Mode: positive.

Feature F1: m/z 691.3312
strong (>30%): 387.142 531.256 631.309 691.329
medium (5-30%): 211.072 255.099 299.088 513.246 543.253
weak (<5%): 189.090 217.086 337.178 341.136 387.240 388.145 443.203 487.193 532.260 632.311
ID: Tentatively CC=C(C)C(=O)OC1C(C)=C2C(C1OC(=O)CCCCCCC)C(C)(OC(C)=O)CC(OC(=O)CCC)C(O)(C(C)(O)C(=O)O)C2O (C34H52O13, [M+Na]+). Retention time: 243 s.
Assigned peaks: 211.072 C12H12NaO2+; 255.099 C14H16NaO3+; 513.246 C27H38NaO8+; 543.253 C28H40NaO9+; 691.329 C34H52NaO13+ precursor
Possible structures for C34H52O13 [M+Na]+ (probability): CC=C(C)C(=O)OC1C(C)=C2C(C1OC(=O)CCCCCCC)C(C)(OC(C)=O)CC(OC(=O)CCC)C(O)(C(C)(O)C(=O)O)C2O 0.66; other 0.34

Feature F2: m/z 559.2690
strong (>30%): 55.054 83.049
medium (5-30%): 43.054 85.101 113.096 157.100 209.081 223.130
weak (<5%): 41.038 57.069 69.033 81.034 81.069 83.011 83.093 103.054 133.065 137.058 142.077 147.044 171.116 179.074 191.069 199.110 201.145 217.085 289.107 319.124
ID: Low-mass fragments fit 157.100 C12H13+, 85.101 C6H13+, 55.054 C4H7+, 43.054 C3H7+. Retention time: 243 s.

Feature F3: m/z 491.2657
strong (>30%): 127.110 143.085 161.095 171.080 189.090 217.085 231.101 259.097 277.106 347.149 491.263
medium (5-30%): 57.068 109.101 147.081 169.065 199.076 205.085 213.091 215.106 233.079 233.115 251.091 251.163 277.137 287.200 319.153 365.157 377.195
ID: Ion C27H39O8+, likely [M+H]+ of C27H38O8; structure open. Retention time: 244 s.
Assigned peaks: 109.101 C8H13+; 127.110 C8H15O+; 143.085 C11H11+; 147.081 C10H11O+; 161.095 C11H13O+; 169.065 C12H9O+; 171.080 C12H11O+; 189.090 C12H13O2+; 199.076 C13H11O2+; 205.085 C12H13O3+; 213.091 C14H13O2+; 215.106 C14H15O2+; 217.085 C13H13O3+; 231.101 C14H15O3+; 233.079 C13H13O4+; 233.115 C14H17O3+; 251.091 C13H15O5+; 251.163 C15H23O3+; 259.097 C15H15O4+; 277.106 C15H17O5+; 287.200 C19H27O2+; 319.153 C18H23O5+; 347.149 C19H23O6+; 365.157 C19H25O7+; 377.195 C21H29O6+; 491.263 C27H39O8+ precursor

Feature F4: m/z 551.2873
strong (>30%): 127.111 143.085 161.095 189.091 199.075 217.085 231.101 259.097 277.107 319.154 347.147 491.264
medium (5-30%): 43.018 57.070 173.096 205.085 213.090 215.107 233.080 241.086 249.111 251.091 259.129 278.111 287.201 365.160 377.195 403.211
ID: Ion formula probably C29H43O10+. Retention time: 245 s.
Assigned peaks: 43.018 C2H3O+; 57.070 C4H9+; 127.111 C8H15O+; 143.085 C11H11+; 161.095 C11H13O+; 173.096 C12H13O+; 189.091 C12H13O2+; 199.075 C13H11O2+; 205.085 C12H13O3+; 213.090 C14H13O2+; 215.107 C14H15O2+; 217.085 C13H13O3+; 231.101 C14H15O3+; 233.080 C13H13O4+; 241.086 C15H13O3+; 249.111 C14H17O4+; 251.091 C13H15O5+; 259.097 C15H15O4+; 277.107 C15H17O5+; 287.201 C19H27O2+; 319.154 C18H23O5+; 347.147 C19H23O6+; 365.160 C19H25O7+; 377.195 C21H29O6+; 403.211 C23H31O6+; 491.264 C27H39O8+ (loss of C2H4O2)

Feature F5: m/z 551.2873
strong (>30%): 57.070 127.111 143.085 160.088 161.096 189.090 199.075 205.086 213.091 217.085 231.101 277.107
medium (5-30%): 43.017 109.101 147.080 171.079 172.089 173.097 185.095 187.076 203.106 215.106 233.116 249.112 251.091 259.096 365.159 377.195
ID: Ion C29H43O10+, likely [M+H]+ of C29H42O10; structure open. Retention time: 245 s.
Assigned peaks: 43.017 C2H3O+; 57.070 C4H9+; 109.101 C8H13+; 127.111 C8H15O+; 143.085 C11H11+; 147.080 C10H11O+; 160.088 C11H12O+•; 161.096 C11H13O+; 171.079 C12H11O+; 172.089 C12H12O+•; 173.097 C12H13O+; 185.095 C13H13O+; 187.076 C12H11O2+; 189.090 C12H13O2+; 199.075 C13H11O2+; 203.106 C13H15O2+; 205.086 C12H13O3+; 213.091 C14H13O2+; 215.106 C14H15O2+; 217.085 C13H13O3+; 231.101 C14H15O3+; 233.116 C14H17O3+; 249.112 C14H17O4+; 251.091 C13H15O5+; 259.096 C15H15O4+; 277.107 C15H17O5+; 365.159 C19H25O7+; 377.195 C21H29O6+
Possible structures for C29H44O11 [M+H-H2O]+ (probability): CCCCCCCC(=O)OC1C(O)C(C)=C2C1C(C)(OC(C)=O)CC(OC(=O)CCC)C1(O)C2OC(=O)C1(C)O 0.11; other 0.89

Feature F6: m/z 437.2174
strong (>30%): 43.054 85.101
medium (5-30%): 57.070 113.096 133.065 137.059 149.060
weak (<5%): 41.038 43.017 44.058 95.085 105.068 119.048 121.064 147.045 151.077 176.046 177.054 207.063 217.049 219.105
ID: Formula candidates: C23H33O8+, score 0.62; C24H29N4O4+, score 0.17. Top candidate: [M+H]+ of C23H32O8. Assuming C23H33O8+: assigned ions: 149.060 C9H9O2+, 137.059 C8H9O2+, 133.065 C9H9O+, 113.096 C7H13O+, 85.101 C6H13+, 57.070 C4H9+, 43.054 C3H7+, 43.017 C2H3O+, 41.038 C3H5+. Retention time: 246 s.

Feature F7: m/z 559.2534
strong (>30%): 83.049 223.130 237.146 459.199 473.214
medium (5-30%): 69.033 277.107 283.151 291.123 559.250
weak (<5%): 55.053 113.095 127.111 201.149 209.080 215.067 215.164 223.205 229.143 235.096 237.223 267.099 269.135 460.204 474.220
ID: Ion formula probably C28H40NaO10+. Retention time: 246 s.
Assigned peaks: 69.033 C4H5O+; 83.049 C5H7O+; 223.130 C11H20NaO3+; 237.146 C12H22NaO3+; 277.107 C15H17O5+; 291.123 C16H19O5+; 559.250 C28H40NaO10+ precursor

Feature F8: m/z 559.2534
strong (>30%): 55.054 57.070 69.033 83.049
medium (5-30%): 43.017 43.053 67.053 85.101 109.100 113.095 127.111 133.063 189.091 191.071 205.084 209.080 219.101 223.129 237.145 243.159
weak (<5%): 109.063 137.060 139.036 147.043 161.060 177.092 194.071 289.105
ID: Ion formula probably C28H40NaO10+. Retention time: 246 s.
Assigned peaks: 43.017 C2H3O+; 43.053 C3H7+; 55.054 C4H7+; 57.070 C4H9+; 67.053 C5H7+; 69.033 C4H5O+; 83.049 C5H7O+; 85.101 C6H13+; 109.063 C7H9O+; 109.100 C8H13+; 113.095 C7H13O+; 127.111 C8H15O+; 133.063 C7H10NaO+; 137.060 C8H9O2+; 139.036 C5H8NaO3+; 147.043 C9H7O2+; 161.060 C10H9O2+; 189.091 C12H13O2+; 191.071 C11H11O3+; 209.080 C11H13O4+; 219.101 C13H15O3+; 223.129 C11H20NaO3+; 237.145 C12H22NaO3+; 243.159 C13H23O4+
Possible structures for C28H40O10 [M+Na]+ (probability): CC=C(C)C(=O)OC(c1cc(OC)c2c(c1)OCO2)C(C)OC(=O)C(C)(O)C(C)OC(=O)CCCCCC (in silico) 0.12; other 0.88

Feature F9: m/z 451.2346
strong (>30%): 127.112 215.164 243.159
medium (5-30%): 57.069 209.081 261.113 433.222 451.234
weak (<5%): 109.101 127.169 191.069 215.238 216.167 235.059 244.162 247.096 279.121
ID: Precursor loses H2O to 433.222. Formula candidates: C24H35O8+, score 0.65; C25H31N4O4+, score 0.28. Top candidate: [M+H]+ of C24H34O8. Assuming C24H35O8+: peaks explained: 433.222 C24H33O7+, 261.113 C15H17O4+, 243.159 C13H23O4+, 215.164 C12H23O3+, 209.081 C11H13O4+, 127.112 C8H15O+, 57.069 C4H9+. Retention time: 247 s.

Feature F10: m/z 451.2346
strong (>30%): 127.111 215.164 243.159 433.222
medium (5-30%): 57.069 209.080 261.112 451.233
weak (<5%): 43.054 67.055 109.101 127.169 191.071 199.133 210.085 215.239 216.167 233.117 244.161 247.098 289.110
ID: Precursor loses H2O to 433.222. Formula candidates: C23H36N2O5P+, score 0.75; C25H31N4O4+, score 0.23. Top candidate: [M+H]+ of C23H35N2O5P. Assuming C23H36N2O5P+: fragment formulas: 433.222 C23H34N2O4P+, 127.111 C8H15O+, 109.101 C8H13+, 57.069 C4H9+. Retention time: 249 s.

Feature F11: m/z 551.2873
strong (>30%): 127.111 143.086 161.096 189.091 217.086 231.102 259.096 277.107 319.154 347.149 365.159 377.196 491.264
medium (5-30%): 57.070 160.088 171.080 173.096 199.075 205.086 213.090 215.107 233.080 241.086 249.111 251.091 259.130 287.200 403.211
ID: Ion formula probably C29H43O10+. Retention time: 250 s.
Assigned peaks: 57.070 C4H9+; 127.111 C8H15O+; 143.086 C11H11+; 160.088 C11H12O+•; 161.096 C11H13O+; 171.080 C12H11O+; 173.096 C12H13O+; 189.091 C12H13O2+; 199.075 C13H11O2+; 205.086 C12H13O3+; 213.090 C14H13O2+; 215.107 C14H15O2+; 217.086 C13H13O3+; 231.102 C14H15O3+; 233.080 C13H13O4+; 241.086 C15H13O3+; 249.111 C14H17O4+; 251.091 C13H15O5+; 259.096 C15H15O4+; 259.130 C16H19O3+; 277.107 C15H17O5+; 287.200 C19H27O2+; 319.154 C18H23O5+; 347.149 C19H23O6+; 365.159 C19H25O7+; 377.196 C21H29O6+; 403.211 C23H31O6+; 491.264 C27H39O8+ (loss of C2H4O2)

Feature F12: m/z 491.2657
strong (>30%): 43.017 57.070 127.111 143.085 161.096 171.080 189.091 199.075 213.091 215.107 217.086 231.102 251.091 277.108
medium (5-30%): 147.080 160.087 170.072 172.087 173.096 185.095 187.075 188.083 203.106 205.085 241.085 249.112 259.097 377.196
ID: Ion C27H39O8+, likely [M+H]+ of C27H38O8; structure open. A better scan would help confirm this. Retention time: 251 s.
Assigned peaks: 43.017 C2H3O+; 57.070 C4H9+; 127.111 C8H15O+; 143.085 C11H11+; 147.080 C10H11O+; 160.087 C11H12O+•; 161.096 C11H13O+; 170.072 C12H10O+•; 171.080 C12H11O+; 172.087 C12H12O+•; 173.096 C12H13O+; 185.095 C13H13O+; 187.075 C12H11O2+; 188.083 C12H12O2+•; 189.091 C12H13O2+; 199.075 C13H11O2+; 203.106 C13H15O2+; 205.085 C12H13O3+; 213.091 C14H13O2+; 215.107 C14H15O2+; 217.086 C13H13O3+; 231.102 C14H15O3+; 241.085 C15H13O3+; 249.112 C14H17O4+; 251.091 C13H15O5+; 259.097 C15H15O4+; 277.108 C15H17O5+; 377.196 C21H29O6+

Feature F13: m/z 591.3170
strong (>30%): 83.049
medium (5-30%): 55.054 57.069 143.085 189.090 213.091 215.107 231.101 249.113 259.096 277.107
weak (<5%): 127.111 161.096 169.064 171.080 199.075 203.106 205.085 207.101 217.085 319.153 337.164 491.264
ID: Ion C32H47O10+, likely [M+H]+ of C32H46O10; structure open. Retention time: 251 s.
Assigned peaks: 55.054 C4H7+; 57.069 C4H9+; 83.049 C5H7O+; 143.085 C11H11+; 171.080 C12H11O+; 189.090 C12H13O2+; 199.075 C13H11O2+; 213.091 C14H13O2+; 215.107 C14H15O2+; 231.101 C14H15O3+; 249.113 C14H17O4+; 259.096 C15H15O4+; 277.107 C15H17O5+

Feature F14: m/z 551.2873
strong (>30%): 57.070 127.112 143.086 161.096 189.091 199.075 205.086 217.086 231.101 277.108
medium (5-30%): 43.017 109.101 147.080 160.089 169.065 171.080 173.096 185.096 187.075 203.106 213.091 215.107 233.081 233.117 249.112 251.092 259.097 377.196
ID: Ion C29H43O10+, likely [M+H]+ of C29H42O10; structure open. Retention time: 255 s.
Assigned peaks: 43.017 C2H3O+; 57.070 C4H9+; 109.101 C8H13+; 127.112 C8H15O+; 143.086 C11H11+; 147.080 C10H11O+; 160.089 C11H12O+•; 161.096 C11H13O+; 169.065 C12H9O+; 171.080 C12H11O+; 173.096 C12H13O+; 185.096 C13H13O+; 187.075 C12H11O2+; 189.091 C12H13O2+; 199.075 C13H11O2+; 203.106 C13H15O2+; 205.086 C12H13O3+; 213.091 C14H13O2+; 215.107 C14H15O2+; 217.086 C13H13O3+; 231.101 C14H15O3+; 233.081 C13H13O4+; 233.117 C14H17O3+; 249.112 C14H17O4+; 251.092 C13H15O5+; 259.097 C15H15O4+; 277.108 C15H17O5+; 377.196 C21H29O6+
Possible structures for C29H44O11 [M+H-H2O]+ (probability): CCCCCCCC(=O)OC1C(O)C(C)=C2C1C(C)(OC(C)=O)CC(OC(=O)CCC)C1(O)C2OC(=O)C1(C)O 0.11; other 0.89

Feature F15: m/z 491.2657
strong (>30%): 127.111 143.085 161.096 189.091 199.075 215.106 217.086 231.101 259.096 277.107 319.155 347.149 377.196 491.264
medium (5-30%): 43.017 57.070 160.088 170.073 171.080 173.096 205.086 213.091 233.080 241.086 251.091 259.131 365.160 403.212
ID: Ion formula probably C27H39O8+. A better scan would help confirm this. Retention time: 256 s.
Assigned peaks: 43.017 C2H3O+; 57.070 C4H9+; 127.111 C8H15O+; 143.085 C11H11+; 161.096 C11H13O+; 171.080 C12H11O+; 173.096 C12H13O+; 189.091 C12H13O2+; 199.075 C13H11O2+; 205.086 C12H13O3+; 213.091 C14H13O2+; 215.106 C14H15O2+; 217.086 C13H13O3+; 231.101 C14H15O3+; 233.080 C13H13O4+; 241.086 C15H13O3+; 251.091 C13H15O5+; 259.096 C15H15O4+; 259.131 C16H19O3+; 277.107 C15H17O5+; 319.155 C18H23O5+; 347.149 C19H23O6+; 365.160 C19H25O7+; 377.196 C21H29O6+; 403.212 C23H31O6+ (loss of C4H8O2); 491.264 C27H39O8+ precursor

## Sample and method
Sample origin: Thapsia garganica
Preparation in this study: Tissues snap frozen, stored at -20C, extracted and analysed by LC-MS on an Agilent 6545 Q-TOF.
Title: Thapsia Chemical Defense
